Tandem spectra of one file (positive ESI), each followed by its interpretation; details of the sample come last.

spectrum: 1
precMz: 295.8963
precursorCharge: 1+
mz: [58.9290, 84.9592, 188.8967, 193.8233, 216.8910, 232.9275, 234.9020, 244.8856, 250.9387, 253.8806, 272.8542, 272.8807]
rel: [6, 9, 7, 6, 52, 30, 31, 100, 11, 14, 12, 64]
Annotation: Likely inorganic or metal-containing ion. Confidence 0.80. It comes off at 10 s.

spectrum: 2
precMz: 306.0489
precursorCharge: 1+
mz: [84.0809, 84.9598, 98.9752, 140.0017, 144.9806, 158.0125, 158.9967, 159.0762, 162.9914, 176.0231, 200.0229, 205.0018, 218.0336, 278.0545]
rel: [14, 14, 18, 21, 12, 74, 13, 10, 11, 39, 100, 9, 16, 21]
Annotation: Likely metal adduct ion. Confidence 0.52. It comes off at 19 s.

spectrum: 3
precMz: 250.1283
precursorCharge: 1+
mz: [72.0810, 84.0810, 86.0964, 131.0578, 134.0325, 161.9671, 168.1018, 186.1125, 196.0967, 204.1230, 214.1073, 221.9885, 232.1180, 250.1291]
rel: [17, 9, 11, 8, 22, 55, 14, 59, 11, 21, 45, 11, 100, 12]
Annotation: C10H20NO6+; most likely C10H19NO6 as [M+H]+. No structure assigned. This scan alone may not settle the call. Confidence 0.92. It comes off at 20 s.
Possible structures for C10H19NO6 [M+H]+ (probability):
- 20% O=C(O)CCCCNCC1(O)OCC(O)C1O
- 7% O=C(O)CCCCNCC(=O)C(O)C(O)CO (in silico)
- 73% something else
Peak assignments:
- 72.0810 C4H10N+ (C6H10O6 lost)
- 84.0810 C5H10N+ (C5H10O6 lost)
- 86.0964 C5H12N+ (C5H8O6 lost)
- 168.1018 C9H14NO2+ (CH6O4 lost)
- 186.1125 C9H16NO3+ (CH2O2 + H2O lost)
- 196.0967 C10H14NO3+ (3 H2O lost)
- 204.1230 C9H18NO4+ (CH2O2 lost)
- 214.1073 C10H16NO4+ (2 H2O lost)
- 232.1180 C10H18NO5+ (H2O lost)
- 250.1291 C10H20NO6+ (precursor)

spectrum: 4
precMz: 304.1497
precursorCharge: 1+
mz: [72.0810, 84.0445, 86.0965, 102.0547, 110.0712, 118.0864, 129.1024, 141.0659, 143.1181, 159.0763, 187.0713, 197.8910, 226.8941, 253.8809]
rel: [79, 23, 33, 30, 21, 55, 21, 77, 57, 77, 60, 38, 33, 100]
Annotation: C12H22N3O6+; most likely C12H21N3O6 as [M+H]+. No structure assigned. Confidence 0.94. It comes off at 26 s.
Peak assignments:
- 72.0810 C4H10N+
- 84.0445 C4H6NO+
- 86.0965 C5H12N+
- 102.0547 C4H8NO2+
- 110.0712 C5H8N3+ (C7H14O6 lost)
- 118.0864 C5H12NO2+ (C7H10N2O4 lost)
- 129.1024 C6H13N2O+ (C6H9NO5 lost)
- 141.0659 C6H9N2O2+ (C6H13NO4 lost)
- 143.1181 C7H15N2O+ (C5H7NO5 lost)
- 159.0763 C6H11N2O3+ (C6H11NO3 lost)
- 187.0713 C7H11N2O4+ (C5H11NO2 lost)

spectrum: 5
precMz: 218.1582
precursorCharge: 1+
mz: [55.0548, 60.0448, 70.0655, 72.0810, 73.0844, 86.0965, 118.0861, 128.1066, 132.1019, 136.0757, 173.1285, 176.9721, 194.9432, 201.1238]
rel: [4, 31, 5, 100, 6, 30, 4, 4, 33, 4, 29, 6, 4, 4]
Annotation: Tentative composition C10H21N2O3+. What was isolated is the M+1 isotope of that ion. Confidence 0.63. It comes off at 29 s.

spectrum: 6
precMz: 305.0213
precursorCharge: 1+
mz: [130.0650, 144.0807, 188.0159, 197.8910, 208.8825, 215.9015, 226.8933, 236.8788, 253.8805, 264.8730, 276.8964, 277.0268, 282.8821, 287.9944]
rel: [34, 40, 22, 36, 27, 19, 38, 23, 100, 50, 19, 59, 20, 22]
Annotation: Reads as iron adduct ion (FeC4H17N4O6S+). Confidence 0.65. It comes off at 52 s.

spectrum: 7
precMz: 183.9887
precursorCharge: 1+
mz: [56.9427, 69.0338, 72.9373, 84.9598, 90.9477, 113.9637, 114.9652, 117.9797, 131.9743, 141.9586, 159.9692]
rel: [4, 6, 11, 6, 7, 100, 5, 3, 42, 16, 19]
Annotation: Likely inorganic or metal-containing ion. Confidence 0.80. It comes off at 55 s.

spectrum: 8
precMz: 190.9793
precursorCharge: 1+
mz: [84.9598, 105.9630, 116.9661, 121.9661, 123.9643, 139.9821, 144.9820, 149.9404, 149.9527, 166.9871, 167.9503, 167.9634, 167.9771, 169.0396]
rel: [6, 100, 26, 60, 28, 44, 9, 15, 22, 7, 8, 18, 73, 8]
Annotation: Likely inorganic or metal-containing ion. Confidence 0.80. It comes off at 55 s.

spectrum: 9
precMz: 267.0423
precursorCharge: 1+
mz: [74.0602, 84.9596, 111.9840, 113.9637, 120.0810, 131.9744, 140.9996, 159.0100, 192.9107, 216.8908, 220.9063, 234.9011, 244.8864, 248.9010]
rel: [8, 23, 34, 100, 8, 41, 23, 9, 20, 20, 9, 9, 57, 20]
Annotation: Likely inorganic or metal-containing ion. Confidence 0.80. It comes off at 56 s.

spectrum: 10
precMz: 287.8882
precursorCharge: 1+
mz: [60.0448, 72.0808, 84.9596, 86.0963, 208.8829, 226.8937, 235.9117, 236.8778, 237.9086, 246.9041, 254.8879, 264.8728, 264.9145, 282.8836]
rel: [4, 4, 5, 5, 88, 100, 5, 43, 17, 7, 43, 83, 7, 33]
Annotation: Likely inorganic or metal-containing ion. Confidence 0.80. It comes off at 60 s.

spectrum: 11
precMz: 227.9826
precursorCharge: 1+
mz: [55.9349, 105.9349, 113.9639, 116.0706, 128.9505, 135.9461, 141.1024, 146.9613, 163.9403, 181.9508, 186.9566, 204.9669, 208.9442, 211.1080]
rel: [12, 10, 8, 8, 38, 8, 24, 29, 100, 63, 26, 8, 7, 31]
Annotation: Likely inorganic or metal-containing ion. Confidence 0.80. It comes off at 75 s.

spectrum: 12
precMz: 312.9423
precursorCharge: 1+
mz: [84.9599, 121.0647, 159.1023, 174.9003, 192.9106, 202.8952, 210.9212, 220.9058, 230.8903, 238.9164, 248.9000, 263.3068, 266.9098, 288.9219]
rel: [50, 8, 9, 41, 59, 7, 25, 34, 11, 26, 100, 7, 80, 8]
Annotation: Likely inorganic or metal-containing ion. Confidence 0.80. It comes off at 78 s.

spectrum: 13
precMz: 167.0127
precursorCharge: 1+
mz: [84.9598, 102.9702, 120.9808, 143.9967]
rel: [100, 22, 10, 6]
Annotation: Likely inorganic or metal-containing ion. Confidence 0.80. It comes off at 80 s.

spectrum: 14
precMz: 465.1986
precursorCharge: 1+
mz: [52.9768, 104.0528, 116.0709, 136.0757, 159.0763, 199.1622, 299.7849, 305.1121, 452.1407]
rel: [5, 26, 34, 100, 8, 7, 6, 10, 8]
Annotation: C21H29N4O8+; most likely C21H28N4O8 as [M+H]+. No structure assigned. This scan alone may not settle the call. Confidence 0.88. It comes off at 91 s.
Peak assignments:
- 116.0709 C5H10NO2+
- 136.0757 C8H10NO+
- 159.0763 C6H11N2O3+
- 305.1121 C15H17N2O5+ (C6H12N2O3 lost)

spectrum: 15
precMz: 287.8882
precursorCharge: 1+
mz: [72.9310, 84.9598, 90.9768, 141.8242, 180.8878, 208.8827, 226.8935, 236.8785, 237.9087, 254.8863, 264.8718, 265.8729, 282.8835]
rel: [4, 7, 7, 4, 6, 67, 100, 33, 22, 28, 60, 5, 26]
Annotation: Likely inorganic or metal-containing ion. Confidence 0.80. It comes off at 92 s.

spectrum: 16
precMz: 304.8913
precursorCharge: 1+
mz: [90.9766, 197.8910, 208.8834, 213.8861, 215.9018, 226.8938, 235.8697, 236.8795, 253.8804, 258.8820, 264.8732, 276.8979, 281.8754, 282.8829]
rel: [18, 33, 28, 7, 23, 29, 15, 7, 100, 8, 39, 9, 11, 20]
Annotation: Likely inorganic or metal-containing ion. Confidence 0.80. It comes off at 98 s.

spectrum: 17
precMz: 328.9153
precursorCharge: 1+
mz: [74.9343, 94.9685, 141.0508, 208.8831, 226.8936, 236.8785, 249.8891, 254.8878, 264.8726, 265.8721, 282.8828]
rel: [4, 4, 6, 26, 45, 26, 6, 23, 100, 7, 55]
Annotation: Likely inorganic or metal-containing ion. Confidence 0.80. It comes off at 104 s.

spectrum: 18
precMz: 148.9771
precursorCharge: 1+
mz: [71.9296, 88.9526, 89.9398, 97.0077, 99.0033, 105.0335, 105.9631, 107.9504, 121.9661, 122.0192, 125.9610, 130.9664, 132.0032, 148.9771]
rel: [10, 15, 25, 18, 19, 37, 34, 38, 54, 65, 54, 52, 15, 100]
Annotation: Likely inorganic or metal-containing ion. Confidence 0.80. It comes off at 108 s.

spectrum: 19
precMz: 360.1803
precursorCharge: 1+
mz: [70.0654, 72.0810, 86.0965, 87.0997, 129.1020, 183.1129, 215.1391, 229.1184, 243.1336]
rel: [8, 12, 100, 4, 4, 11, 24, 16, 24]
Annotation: Tentative composition C20H26NO5+. The call may need more than this one scan. Confidence 0.50. It comes off at 136 s.
Peak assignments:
- 70.0654 C4H8N+
- 72.0810 C4H10N+
- 86.0965 C5H12N+

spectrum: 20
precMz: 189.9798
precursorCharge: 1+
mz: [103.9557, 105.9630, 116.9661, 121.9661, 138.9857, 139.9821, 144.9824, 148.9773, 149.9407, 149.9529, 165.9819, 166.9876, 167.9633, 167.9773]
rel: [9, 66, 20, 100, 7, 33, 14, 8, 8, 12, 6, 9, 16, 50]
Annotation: Likely inorganic or metal-containing ion. Confidence 0.80. It comes off at 137 s.

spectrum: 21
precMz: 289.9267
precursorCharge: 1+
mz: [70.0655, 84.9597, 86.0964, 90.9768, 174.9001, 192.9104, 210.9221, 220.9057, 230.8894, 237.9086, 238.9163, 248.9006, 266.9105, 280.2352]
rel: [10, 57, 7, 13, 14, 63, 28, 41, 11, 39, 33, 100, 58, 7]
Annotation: Likely inorganic or metal-containing ion. Confidence 0.80. It comes off at 142 s.

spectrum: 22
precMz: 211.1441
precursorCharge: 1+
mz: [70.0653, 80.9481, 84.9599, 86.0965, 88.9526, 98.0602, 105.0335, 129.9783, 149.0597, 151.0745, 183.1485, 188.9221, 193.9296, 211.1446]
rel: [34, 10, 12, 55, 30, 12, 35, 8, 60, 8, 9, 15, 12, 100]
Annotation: The ion is C11H19N2O2+. Likely class: Carboxylic acids and derivatives. Confidence 0.99. It comes off at 143 s.
Peak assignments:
- 70.0653 C4H8N+ (C7H11NO2 lost)
- 86.0965 C5H12N+ (C6H7NO2 lost)
- 98.0602 C5H8NO+ (C6H11NO lost)
- 105.0335 C7H5O+ (C4H14N2O lost)
- 151.0745 C9H11O2+ (C2H8N2 lost)
- 183.1485 C10H19N2O+ (CO lost)
- 211.1446 C11H19N2O2+ (precursor)

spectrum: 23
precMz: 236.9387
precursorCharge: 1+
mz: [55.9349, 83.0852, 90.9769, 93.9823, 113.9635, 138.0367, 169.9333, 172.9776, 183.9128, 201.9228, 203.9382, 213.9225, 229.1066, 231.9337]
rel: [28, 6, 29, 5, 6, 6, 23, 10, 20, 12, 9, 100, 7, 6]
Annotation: Likely inorganic or metal-containing ion. Confidence 0.80. It comes off at 147 s.

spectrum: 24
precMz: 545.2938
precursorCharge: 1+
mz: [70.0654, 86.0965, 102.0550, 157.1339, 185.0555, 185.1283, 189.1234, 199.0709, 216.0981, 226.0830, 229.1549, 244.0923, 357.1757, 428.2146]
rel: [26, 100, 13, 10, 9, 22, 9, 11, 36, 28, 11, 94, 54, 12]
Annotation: C23H41N6O9+; most likely C23H40N6O9 as [M+H]+. No structure assigned. Likely class: Carboxylic acids and derivatives. Confidence 0.90. It comes off at 154 s.
Peak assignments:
- 70.0654 C4H8N+
- 86.0965 C5H12N+
- 102.0550 C4H8NO2+
- 157.1339 C8H17N2O+
- 185.0555 C7H9N2O4+
- 185.1283 C9H17N2O2+
- 189.1234 C8H17N2O3+
- 199.0709 C8H11N2O4+
- 216.0981 C8H14N3O4+
- 226.0830 C9H12N3O4+
- 229.1549 C11H21N2O3+
- 244.0923 C9H14N3O5+
- 357.1757 C15H25N4O6+ (C8H16N2O3 lost)
- 428.2146 C18H30N5O7+ (C5H11NO2 lost)

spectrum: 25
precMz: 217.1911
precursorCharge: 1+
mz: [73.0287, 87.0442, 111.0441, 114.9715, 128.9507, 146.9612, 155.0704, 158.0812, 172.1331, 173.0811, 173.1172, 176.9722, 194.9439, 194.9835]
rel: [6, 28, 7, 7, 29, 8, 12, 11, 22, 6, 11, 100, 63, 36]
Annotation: Neutral losses: C2H7N to 172.1331. Small ions: 87.0442 C4H7O2+, 73.0287 C3H5O2+. It comes off at 156 s.

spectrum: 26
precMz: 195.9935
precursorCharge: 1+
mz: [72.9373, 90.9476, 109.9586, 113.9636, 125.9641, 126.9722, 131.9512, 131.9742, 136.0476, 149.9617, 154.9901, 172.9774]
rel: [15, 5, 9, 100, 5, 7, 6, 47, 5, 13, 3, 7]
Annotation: Likely inorganic or metal-containing ion. Confidence 0.80. It comes off at 160 s.

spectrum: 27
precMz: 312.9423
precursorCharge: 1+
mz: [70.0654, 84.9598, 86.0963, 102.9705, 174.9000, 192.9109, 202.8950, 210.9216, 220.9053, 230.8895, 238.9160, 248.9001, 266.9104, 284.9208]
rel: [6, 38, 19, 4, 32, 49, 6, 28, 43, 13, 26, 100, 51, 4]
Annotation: Likely inorganic or metal-containing ion. Confidence 0.80. It comes off at 166 s.

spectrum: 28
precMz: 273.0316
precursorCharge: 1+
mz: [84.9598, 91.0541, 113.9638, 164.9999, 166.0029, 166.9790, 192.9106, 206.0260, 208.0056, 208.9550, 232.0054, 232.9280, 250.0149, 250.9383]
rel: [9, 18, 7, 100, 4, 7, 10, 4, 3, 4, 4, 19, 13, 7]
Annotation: Reads as iron adduct ion (FeC12H13N2O2+). Confidence 0.80. It comes off at 175 s.

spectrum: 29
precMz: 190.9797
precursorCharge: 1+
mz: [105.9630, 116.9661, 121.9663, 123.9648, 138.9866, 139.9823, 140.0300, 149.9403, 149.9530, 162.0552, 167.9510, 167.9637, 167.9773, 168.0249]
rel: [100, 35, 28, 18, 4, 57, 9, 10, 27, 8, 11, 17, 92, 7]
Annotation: Likely inorganic or metal-containing ion. Confidence 0.80. It comes off at 189 s.

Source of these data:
Sample origin: Mus musculus
Acquired on: Q Exactive
Preparation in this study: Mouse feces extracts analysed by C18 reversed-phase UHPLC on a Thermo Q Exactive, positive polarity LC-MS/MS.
Material: feces
Genotype: wild type
Medium: high-fat diet
Project: SEED - Fpr1
